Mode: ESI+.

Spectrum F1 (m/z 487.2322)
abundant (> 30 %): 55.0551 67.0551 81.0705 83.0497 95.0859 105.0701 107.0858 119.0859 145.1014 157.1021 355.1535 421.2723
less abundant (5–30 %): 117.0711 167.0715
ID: Ion formula probably C27H35O8+. (p = 0.65). Energy setting: 27.5.
Peak formulas, by exact mass: 55.0551: C4H7+; 67.0551: C5H7+; 81.0705: C6H9+; 83.0497: C5H7O+; 95.0859: C7H11+; 105.0701: C8H9+; 107.0858: C8H11+; 117.0711: C9H9+; 119.0859: C9H11+; 145.1014: C11H13+; 157.1021: C12H13+; 167.0715: C9H11O3+; 355.1535: C21H23O5+

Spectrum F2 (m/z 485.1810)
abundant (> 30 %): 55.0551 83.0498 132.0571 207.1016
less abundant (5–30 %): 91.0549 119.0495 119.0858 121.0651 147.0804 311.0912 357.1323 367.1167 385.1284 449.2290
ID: Reads as calcium adduct ion (CaC17H36N3O8Cl+). (p = 0.52). Energy setting: 27.5.

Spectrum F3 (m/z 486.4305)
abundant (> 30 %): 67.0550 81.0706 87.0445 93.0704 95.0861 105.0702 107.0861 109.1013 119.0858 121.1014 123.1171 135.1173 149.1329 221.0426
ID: C32H56NO2+; most likely C32H52O2 as [M+NH4]+. No structure assigned. (p = 0.82). Energy setting: 27.5.
Peak formulas, by exact mass: 67.0550: C5H7+; 81.0706: C6H9+; 87.0445: C4H7O2+; 93.0704: C7H9+; 95.0861: C7H11+; 105.0702: C8H9+; 107.0861: C8H11+; 109.1013: C8H13+; 119.0858: C9H11+; 121.1014: C9H13+; 123.1171: C9H15+; 135.1173: C10H15+; 149.1329: C11H17+

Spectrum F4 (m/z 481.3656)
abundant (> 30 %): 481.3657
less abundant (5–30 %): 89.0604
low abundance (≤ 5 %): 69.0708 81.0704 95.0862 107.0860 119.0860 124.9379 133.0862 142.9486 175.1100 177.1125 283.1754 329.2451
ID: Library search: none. No confident formula. Small ions: 133.0862 C6H13O3+, 119.0860 C9H11+, 107.0860 C8H11+, 95.0862 C7H11+, 81.0704 C6H9+. Commonly read as 133.0862 (polyethylene glycol unit), though other structures fit. Energy setting: 27.5.

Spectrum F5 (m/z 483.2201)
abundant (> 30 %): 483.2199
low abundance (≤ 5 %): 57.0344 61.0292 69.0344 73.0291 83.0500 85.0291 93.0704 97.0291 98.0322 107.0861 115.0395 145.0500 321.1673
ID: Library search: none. No confident formula. Losses from the precursor: C6H10O5 to 321.1673. Small ions: 145.0500 C6H9O4+, 115.0395 C5H7O3+, 107.0861 C8H11+, 93.0704 C7H9+. Energy setting: 27.5.

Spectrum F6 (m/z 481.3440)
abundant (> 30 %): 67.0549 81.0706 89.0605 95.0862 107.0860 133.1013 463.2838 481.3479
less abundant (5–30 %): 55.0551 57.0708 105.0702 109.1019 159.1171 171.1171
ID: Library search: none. No confident formula. Small ions: 171.1171 C13H15+, 159.1171 C12H15+, 133.1013 C10H13+, 107.0860 C8H11+, 105.0702 C8H9+. Energy setting: 27.5.

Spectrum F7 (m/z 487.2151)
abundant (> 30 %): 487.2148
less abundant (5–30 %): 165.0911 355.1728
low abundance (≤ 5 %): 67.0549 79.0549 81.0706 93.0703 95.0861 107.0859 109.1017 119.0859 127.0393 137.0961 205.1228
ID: Ion formula probably C21H36NaO11+. This spectrum alone may not be enough to confirm it. (p = 0.56). Energy setting: 27.5.
Peak formulas, by exact mass: 67.0549: C5H7+; 79.0549: C6H7+; 81.0706: C6H9+; 93.0703: C7H9+; 95.0861: C7H11+; 107.0859: C8H11+; 109.1017: C8H13+; 119.0859: C9H11+; 127.0393: C6H7O3+; 137.0961: C9H13O+; 165.0911: C10H13O2+; 205.1228: C13H17O2+; 355.1728: C16H28NaO7+; 487.2148: C21H36NaO11+ precursor

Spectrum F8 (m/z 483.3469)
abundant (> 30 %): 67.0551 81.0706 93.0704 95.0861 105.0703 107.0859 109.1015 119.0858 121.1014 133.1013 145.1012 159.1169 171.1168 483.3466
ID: C29H48NaO4+; most likely C29H48O4 as [M+Na]+. No structure assigned. (p = 0.84). Energy setting: 27.5.
Peak formulas, by exact mass: 67.0551: C5H7+; 81.0706: C6H9+; 93.0704: C7H9+; 95.0861: C7H11+; 105.0703: C8H9+; 107.0859: C8H11+; 109.1015: C8H13+; 119.0858: C9H11+; 121.1014: C9H13+; 133.1013: C10H13+; 145.1012: C11H13+; 159.1169: C12H15+; 171.1168: C13H15+; 483.3466: C29H48NaO4+ precursor
Ranked candidates for C29H48O4 [M+Na]+: Lexacalcitol, C=C1C(=CC=C2CCCC3(C)C2CCC3C(C)OCCCC(O)(CC)CC)CC(O)CC1O 0.40; C=C1C(=CC=C2CCCC3(C)C2CCC3C(C)COCCC(O)(CC)CC)CC(O)CC1O 0.05; C=C(COCC(O)(CCC)CCC)C1CCC2C(=CC=C3CC(O)CC(O)C3)CCCC12C 0.04; C=C(COCCCC(O)(CC)CC)C1CCC2C(=CC=C3CC(O)CC(O)C3)CCCC12C 0.03; something else 0.48

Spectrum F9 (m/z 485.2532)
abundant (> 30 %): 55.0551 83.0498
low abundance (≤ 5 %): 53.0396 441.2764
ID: Ion formula probably C28H37O7+. (p = 0.77). Energy setting: 27.5.
Peak formulas, by exact mass: 55.0551: C4H7+; 83.0498: C5H7O+
Ranked candidates for C28H36O7 [M+H]+: Negsehisandrin G, CC=C(C)C(=O)Oc1c(OC)c(OC)cc2c1-c1c(cc(OC)c(OC)c1OC)CC(C)C(C)C2 0.11; something else 0.89

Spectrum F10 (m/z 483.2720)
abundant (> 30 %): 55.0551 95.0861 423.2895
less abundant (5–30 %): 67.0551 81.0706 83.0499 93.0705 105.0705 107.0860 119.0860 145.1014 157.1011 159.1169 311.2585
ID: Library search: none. No confident formula. Small ions: 159.1169 C12H15+, 157.1011 C12H13+, 145.1014 C11H13+, 119.0860 C9H11+, 107.0860 C8H11+, 105.0705 C8H9+, 95.0861 C7H11+, 93.0705 C7H9+. Energy setting: 27.5.

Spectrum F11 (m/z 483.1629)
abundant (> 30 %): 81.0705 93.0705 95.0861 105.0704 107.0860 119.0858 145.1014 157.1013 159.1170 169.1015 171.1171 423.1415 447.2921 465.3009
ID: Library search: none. No confident formula. Losses from the precursor: C2H4O2 to 423.1415. Small ions: 171.1171 C13H15+, 169.1015 C13H13+, 159.1170 C12H15+, 157.1013 C12H13+, 145.1014 C11H13+, 119.0858 C9H11+, 107.0860 C8H11+, 105.0704 C8H9+, 95.0861 C7H11+, 93.0705 C7H9+, 81.0705 C6H9+. Energy setting: 27.5.

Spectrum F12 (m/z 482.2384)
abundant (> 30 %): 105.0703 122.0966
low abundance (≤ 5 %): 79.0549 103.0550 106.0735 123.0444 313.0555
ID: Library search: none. No confident formula. Small ions: 122.0966 C8H12N+, 105.0703 C8H9+. Energy setting: 27.5.

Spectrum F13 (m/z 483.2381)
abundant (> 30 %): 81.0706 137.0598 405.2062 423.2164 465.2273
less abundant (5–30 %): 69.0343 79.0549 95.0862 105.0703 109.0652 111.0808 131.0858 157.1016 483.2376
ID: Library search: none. No confident formula. Losses from the precursor: H2O to 465.2273. Small ions: 157.1016 C12H13+, 131.0858 C10H11+, 111.0808 C7H11O+, 109.0652 C7H9O+, 105.0703 C8H9+, 95.0862 C7H11+, 79.0549 C6H7+. Energy setting: 27.5.

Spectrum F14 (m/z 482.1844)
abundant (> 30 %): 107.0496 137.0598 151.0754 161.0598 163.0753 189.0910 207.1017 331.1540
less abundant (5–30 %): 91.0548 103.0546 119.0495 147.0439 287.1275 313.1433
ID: Ion formula probably C23H32NO8S+. (p = 0.83). Energy setting: 27.5.
Peak formulas, by exact mass: 91.0548: C7H7+; 103.0546: C8H7+; 107.0496: C7H7O+; 119.0495: C8H7O+; 137.0598: C8H9O2+; 147.0439: C9H7O2+; 151.0754: C9H11O2+; 161.0598: C10H9O2+; 163.0753: C10H11O2+; 189.0910: C12H13O2+; 207.1017: C12H15O3+; 287.1275: C17H19O4+; 313.1433: C19H21O4+; 331.1540: C19H23O5+

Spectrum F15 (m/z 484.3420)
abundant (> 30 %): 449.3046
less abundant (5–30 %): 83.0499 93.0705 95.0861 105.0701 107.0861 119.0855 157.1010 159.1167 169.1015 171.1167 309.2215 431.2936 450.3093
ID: Ion formula probably C30H46NO4+. (p = 0.81). Energy setting: 27.5.
Peak formulas, by exact mass: 83.0499: C5H7O+; 93.0705: C7H9+; 95.0861: C7H11+; 105.0701: C8H9+; 107.0861: C8H11+; 119.0855: C9H11+; 157.1010: C12H13+; 159.1167: C12H15+; 169.1015: C13H13+; 171.1167: C13H15+; 309.2215: C22H29O+; 449.3046: C30H41O3+ loss of H2O + NH3

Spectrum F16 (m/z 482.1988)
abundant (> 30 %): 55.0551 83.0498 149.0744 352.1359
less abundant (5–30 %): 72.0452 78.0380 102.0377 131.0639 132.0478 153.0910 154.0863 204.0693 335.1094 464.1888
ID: C19H36N3O7S2+; most likely C19H35N3O7S2 as [M+H]+. No structure assigned. Class: Carboxylic acids and derivatives. (p = 0.85). Energy setting: 27.5.
Peak formulas, by exact mass: 55.0551: C4H7+; 72.0452: C3H6NO+; 78.0380: C2H8NS+; 83.0498: C5H7O+; 102.0377: C4H8NS+; 131.0639: C5H11N2S+; 132.0478: C5H10NOS+; 149.0744: C5H13N2OS+; 153.0910: C9H13O2+; 154.0863: C8H12NO2+; 204.0693: C8H14NO3S+; 335.1094: C13H23N2O4S2+; 352.1359: C13H26N3O4S2+; 464.1888: C19H34N3O6S2+ loss of H2O

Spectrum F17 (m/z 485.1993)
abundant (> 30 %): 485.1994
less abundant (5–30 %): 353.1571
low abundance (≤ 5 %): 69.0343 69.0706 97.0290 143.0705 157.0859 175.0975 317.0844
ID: Ion formula probably C21H34NaO11+. (p = 0.88). Energy setting: 27.5.
Peak formulas, by exact mass: 69.0343: C4H5O+; 69.0706: C5H9+; 97.0290: C5H5O2+; 143.0705: C7H11O3+; 157.0859: C8H13O3+; 175.0975: C8H15O4+; 317.0844: C11H18NaO9+; 353.1571: C16H26NaO7+; 485.1994: C21H34NaO11+ precursor

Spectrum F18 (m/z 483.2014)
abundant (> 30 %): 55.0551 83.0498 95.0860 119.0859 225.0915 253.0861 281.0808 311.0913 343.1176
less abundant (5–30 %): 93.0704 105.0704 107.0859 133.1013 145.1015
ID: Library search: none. No confident formula. Small ions: 145.1015 C11H13+, 133.1013 C10H13+, 119.0859 C9H11+, 107.0859 C8H11+, 105.0704 C8H9+, 95.0860 C7H11+, 93.0704 C7H9+, 83.0498 C5H7O+. Energy setting: 27.5.

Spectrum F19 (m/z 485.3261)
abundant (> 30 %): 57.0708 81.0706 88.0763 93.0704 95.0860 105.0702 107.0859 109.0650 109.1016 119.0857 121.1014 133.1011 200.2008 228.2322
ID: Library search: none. No confident formula. Small ions: 133.1011 C10H13+, 121.1014 C9H13+, 119.0857 C9H11+, 109.1016 C8H13+, 109.0650 C7H9O+, 107.0859 C8H11+, 105.0702 C8H9+, 95.0860 C7H11+, 93.0704 C7H9+, 88.0763 C4H10NO+. Energy setting: 27.5.

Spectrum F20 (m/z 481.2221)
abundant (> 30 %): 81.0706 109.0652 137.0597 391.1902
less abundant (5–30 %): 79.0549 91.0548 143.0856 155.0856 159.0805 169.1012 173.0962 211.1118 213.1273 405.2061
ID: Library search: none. No confident formula. Small ions: 169.1012 C13H13+, 155.0856 C12H11+, 143.0856 C11H11+, 109.0652 C7H9O+, 91.0548 C7H7+. Commonly read as 91.0548 (benzyl or tropylium), though other structures fit. Energy setting: 27.5.

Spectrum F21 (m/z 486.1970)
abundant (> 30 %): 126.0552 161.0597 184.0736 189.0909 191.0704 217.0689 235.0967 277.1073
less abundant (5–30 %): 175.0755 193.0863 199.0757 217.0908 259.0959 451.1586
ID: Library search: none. No confident formula. Small ions: 126.0552 C6H8NO2+. Energy setting: 27.5.

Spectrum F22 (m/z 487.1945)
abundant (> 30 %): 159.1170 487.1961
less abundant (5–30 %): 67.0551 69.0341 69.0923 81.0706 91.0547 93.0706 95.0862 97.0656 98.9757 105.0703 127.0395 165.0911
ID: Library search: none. No confident formula. Small ions: 159.1170 C12H15+, 127.0395 C6H7O3+, 105.0703 C8H9+, 95.0862 C7H11+, 91.0547 C7H7+, 69.0341 C4H5O+. Commonly read as 91.0547 (benzyl or tropylium), though other structures fit. Energy setting: 27.5.

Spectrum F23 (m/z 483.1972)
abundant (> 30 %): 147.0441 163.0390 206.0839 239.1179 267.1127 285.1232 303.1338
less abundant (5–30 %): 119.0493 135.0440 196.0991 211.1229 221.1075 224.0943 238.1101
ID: C22H31N2O10+; most likely C22H30N2O10 as [M+H]+. No structure assigned. (p = 0.89). Energy setting: 27.5.
Peak formulas, by exact mass: 119.0493: C8H7O+; 135.0440: C8H7O2+; 147.0441: C9H7O2+; 163.0390: C9H7O3+; 196.0991: C13H12N2+•; 206.0839: C14H10N2+•; 211.1229: C14H15N2+; 221.1075: C15H13N2+; 224.0943: C14H12N2O+•; 238.1101: C15H14N2O+•; 239.1179: C15H15N2O+; 285.1232: C16H17N2O3+; 303.1338: C16H19N2O4+

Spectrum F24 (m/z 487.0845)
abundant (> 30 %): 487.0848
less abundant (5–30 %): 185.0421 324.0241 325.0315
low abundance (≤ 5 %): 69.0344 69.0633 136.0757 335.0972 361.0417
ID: [M+Na]+ of C21H20O12; a weak lead is Hyperoside, O=c1c(OC2OC(CO)C(O)C(O)C2O)c(-c2ccc(O)c(O)c2)oc2cc(O)cc(O)c12 or something close to it. Class: Flavonoids. (p = 0.64). Energy setting: 27.5.
Peak formulas, by exact mass: 185.0421: C6H10NaO5+; 324.0241: C15H9NaO7+•; 325.0315: C15H10NaO7+; 487.0848: C21H20NaO12+ precursor
Ranked candidates for C21H20O12 [M+Na]+: Hyperoside, O=c1c(OC2OC(CO)C(O)C(O)C2O)c(-c2ccc(O)c(O)c2)oc2cc(O)cc(O)c12 0.64; Isoquercitroside, O=c1c(OC2OC(C(O)CO)C(O)C2O)c(-c2ccc(O)c(O)c2)oc2cc(O)cc(O)c12 0.08; something else 0.28

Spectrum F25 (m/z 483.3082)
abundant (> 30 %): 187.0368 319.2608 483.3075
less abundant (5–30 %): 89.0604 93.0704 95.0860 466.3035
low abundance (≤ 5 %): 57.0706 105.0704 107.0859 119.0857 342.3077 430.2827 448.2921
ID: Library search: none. Candidate ion formulas, none certain: C28H44NaO5+ 0.09. Small ions: 95.0860 C7H11+, 93.0704 C7H9+, 89.0604 C4H9O2+. Energy setting: 27.5.

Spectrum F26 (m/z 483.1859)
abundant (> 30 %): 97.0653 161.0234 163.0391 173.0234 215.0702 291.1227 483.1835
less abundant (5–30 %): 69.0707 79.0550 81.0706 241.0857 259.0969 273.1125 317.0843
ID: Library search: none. Candidate ion formulas, none certain: C23H31O11+ 0.81. The first would be C23H30O11 as [M+H]+. Assuming C23H31O11+: assigned ions: 291.1227 C16H19O5+, 273.1125 C16H17O4+, 259.0969 C15H15O4+, 241.0857 C15H13O3+, 215.0702 C13H11O3+, 163.0391 C9H7O3+, 161.0234 C9H5O3+, 97.0653 C6H9O+, 81.0706 C6H9+, 79.0550 C6H7+, 69.0707 C5H9+. Energy setting: 27.5.

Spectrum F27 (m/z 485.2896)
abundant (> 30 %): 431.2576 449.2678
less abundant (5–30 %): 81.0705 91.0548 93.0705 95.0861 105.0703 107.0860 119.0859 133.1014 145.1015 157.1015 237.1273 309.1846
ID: Ion formula C29H41O6+; adduct and structure open. (p = 1.00). Energy setting: 27.5.
Peak formulas, by exact mass: 81.0705: C6H9+; 91.0548: C7H7+; 93.0705: C7H9+; 95.0861: C7H11+; 105.0703: C8H9+; 107.0860: C8H11+; 119.0859: C9H11+; 133.1014: C10H13+; 145.1015: C11H13+; 157.1015: C12H13+; 237.1273: C17H17O+; 309.1846: C21H25O2+; 431.2576: C29H35O3+ loss of 3 H2O

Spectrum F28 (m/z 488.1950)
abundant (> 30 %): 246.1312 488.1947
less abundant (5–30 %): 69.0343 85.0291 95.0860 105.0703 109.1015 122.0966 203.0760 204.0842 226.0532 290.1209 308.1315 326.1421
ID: C22H34NO9S+; most likely C22H33NO9S as [M+H]+. No structure assigned. (p = 0.75). Energy setting: 27.5.
Peak formulas, by exact mass: 69.0343: C4H5O+; 85.0291: C4H5O2+; 95.0860: C7H11+; 105.0703: C8H9+; 109.1015: C8H13+; 122.0966: C8H12N+; 203.0760: C12H13NS+•; 204.0842: C12H14NS+; 226.0532: C10H12NO3S+; 246.1312: C15H20NS+; 290.1209: C16H20NO2S+; 308.1315: C16H22NO3S+; 326.1421: C16H24NO4S+; 488.1947: C22H34NO9S+ precursor

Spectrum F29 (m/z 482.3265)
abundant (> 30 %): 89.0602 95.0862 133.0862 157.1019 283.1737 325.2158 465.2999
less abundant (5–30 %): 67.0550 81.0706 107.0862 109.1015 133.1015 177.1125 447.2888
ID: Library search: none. No confident formula. Losses from the precursor: NH3 to 465.2999. Small ions: 157.1019 C12H13+, 133.1015 C10H13+, 133.0862 C6H13O3+, 109.1015 C8H13+, 107.0862 C8H11+, 95.0862 C7H11+, 89.0602 C4H9O2+. Commonly read as 133.0862 (polyethylene glycol unit), 89.0602 (polyethylene glycol unit), though other structures fit. Energy setting: 27.5.

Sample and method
Species named by the depositors: Schisandra chinensis
MS platform: Q Exactive
Project: Reference metabolome of Schisandra chinensis, several tissues, redundant spectra removed
